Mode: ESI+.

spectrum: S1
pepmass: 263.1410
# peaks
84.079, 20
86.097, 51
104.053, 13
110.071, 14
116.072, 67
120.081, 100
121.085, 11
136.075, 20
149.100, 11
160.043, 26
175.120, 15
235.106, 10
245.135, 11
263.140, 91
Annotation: Small ions: 120.081 C8H10N+. Often a marker: 120.081 (phenylalanine immonium); isomers are possible. Elutes at 135 s.

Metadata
Sample origin: Mus musculus
MS platform: maXis
Strain: C57Bl/6
Extract: ethanol-water (9:1)
Health: NASH, obesity, HCC, ABX
Treatment: high-fat diet
Time: 11 months
Antibiotics: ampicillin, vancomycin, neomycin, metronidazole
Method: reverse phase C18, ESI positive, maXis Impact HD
Material: feces
Project: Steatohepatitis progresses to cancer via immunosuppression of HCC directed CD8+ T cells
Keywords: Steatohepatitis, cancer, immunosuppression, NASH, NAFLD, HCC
